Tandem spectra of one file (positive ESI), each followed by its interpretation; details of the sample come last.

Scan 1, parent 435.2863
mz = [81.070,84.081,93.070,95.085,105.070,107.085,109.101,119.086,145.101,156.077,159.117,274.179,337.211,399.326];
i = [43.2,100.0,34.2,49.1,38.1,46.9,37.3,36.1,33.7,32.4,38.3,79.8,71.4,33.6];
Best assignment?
Candidate ion formulas, none certain: C24H39N2O5+ (91% of fragment height). If right, neutral C24H38N2O5, [M+H]+. Assuming C24H39N2O5+: fragment formulas: 337.211 C18H29N2O4+, 274.179 C17H24NO2+, 159.117 C12H15+, 145.101 C11H13+, 119.086 C9H11+, 109.101 C8H13+, 107.085 C8H11+, 105.070 C8H9+, 95.085 C7H11+, 93.070 C7H9+, 84.081 C5H10N+, 81.070 C6H9+. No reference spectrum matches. Retention time: 264 s.

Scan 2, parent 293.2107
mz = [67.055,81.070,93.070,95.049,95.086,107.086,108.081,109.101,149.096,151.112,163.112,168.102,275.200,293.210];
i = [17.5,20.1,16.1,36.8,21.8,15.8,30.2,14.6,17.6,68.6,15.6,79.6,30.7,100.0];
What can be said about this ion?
Ion formula C18H29O3+; adduct and structure open. Class: Fatty Acyls. Confidence 1.00. Retention time: 266 s.
Annotated peaks: 67.055 = C5H7+ | 81.070 = C6H9+ | 93.070 = C7H9+ | 95.049 = C6H7O+ | 95.086 = C7H11+ | 107.086 = C8H11+ | 109.101 = C8H13+ | 149.096 = C10H13O+ | 151.112 = C10H15O+ | 163.112 = C11H15O+ | 275.200 = C18H27O2+ (H2O lost) | 293.210 = precursor

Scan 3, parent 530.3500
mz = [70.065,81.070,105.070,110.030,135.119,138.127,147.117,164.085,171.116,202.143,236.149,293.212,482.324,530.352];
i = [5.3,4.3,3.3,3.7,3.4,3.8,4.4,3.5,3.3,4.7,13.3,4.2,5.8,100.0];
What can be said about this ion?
Best ion formula, uncertain: C28H52NO6S+. Confidence 0.68. Retention time: 266 s.
Annotated peaks: 70.065 = C4H8N+ | 81.070 = C6H9+ | 105.070 = C8H9+ | 138.127 = C9H16N+ | 147.117 = C11H15+ | 202.143 = C10H20NO3+ | 236.149 = C10H22NO5+ | 293.212 = C18H29O3+ | 530.352 = precursor

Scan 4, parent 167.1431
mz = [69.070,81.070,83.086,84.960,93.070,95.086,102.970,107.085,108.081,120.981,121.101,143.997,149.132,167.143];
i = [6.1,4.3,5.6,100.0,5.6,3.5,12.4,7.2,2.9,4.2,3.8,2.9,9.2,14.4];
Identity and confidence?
Ion formula C11H19O+; adduct and structure open. Much of the strong signal is not assigned to this ion. Retention time: 266 s.

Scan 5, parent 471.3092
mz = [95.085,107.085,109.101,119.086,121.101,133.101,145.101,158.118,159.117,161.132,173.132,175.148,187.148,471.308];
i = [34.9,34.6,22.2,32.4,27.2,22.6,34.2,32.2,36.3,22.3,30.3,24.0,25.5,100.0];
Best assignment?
By mass alone: 173.132 C13H17+, 161.132 C12H17+, 159.117 C12H15+, 158.118 C8H16NO2+, 145.101 C11H13+, 133.101 C10H13+, 121.101 C9H13+, 119.086 C9H11+, 109.101 C8H13+, 107.085 C8H11+, 95.085 C7H11+. No confident formula. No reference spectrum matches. Retention time: 266 s.

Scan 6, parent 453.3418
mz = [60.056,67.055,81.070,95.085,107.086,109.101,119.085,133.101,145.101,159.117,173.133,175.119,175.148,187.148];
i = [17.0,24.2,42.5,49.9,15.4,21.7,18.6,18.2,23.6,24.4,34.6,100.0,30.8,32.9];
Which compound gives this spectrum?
By mass alone: 173.133 C13H17+, 159.117 C12H15+, 145.101 C11H13+, 133.101 C10H13+, 119.085 C9H11+, 109.101 C8H13+, 107.086 C8H11+, 95.085 C7H11+, 81.070 C6H9+, 67.055 C5H7+. No confident formula. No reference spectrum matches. Retention time: 267 s.

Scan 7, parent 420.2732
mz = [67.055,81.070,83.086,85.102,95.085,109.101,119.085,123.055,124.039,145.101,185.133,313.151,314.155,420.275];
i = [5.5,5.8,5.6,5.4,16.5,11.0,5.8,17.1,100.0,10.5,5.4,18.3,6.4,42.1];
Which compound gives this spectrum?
Candidate ion formulas, none certain: C24H38NO5+ (82% of fragment height). Assuming C24H38NO5+: assigned ions: 185.133 C14H17+, 145.101 C11H13+, 119.085 C9H11+, 109.101 C8H13+, 95.085 C7H11+, 85.102 C6H13+, 83.086 C6H11+, 81.070 C6H9+, 67.055 C5H7+. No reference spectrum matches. Retention time: 268 s.

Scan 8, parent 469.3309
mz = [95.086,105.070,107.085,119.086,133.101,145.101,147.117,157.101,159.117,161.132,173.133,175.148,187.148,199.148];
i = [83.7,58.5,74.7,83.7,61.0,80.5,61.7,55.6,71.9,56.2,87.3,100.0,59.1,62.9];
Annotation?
By mass alone: 173.133 C13H17+, 161.132 C12H17+, 159.117 C12H15+, 157.101 C12H13+, 147.117 C11H15+, 145.101 C11H13+, 133.101 C10H13+, 119.086 C9H11+, 107.085 C8H11+, 105.070 C8H9+, 95.086 C7H11+. No confident formula. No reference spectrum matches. Retention time: 269 s.

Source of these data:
Organism or sample type: Mus musculus
Acquired on: Q Exactive
Study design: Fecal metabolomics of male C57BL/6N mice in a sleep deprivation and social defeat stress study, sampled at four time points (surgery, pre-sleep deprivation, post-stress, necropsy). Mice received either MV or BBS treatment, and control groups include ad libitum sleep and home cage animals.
Sleep: ad libitum
Strain: C57BL/6N
Time: surgery
Treatment: BBS (control)
Extract: methanol-water (1:1)
Material: stool
Method: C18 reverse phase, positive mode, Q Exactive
Latitude and longitude as deposited: 42.06 N, 87.67 W
Study: ONR Primary - Stool
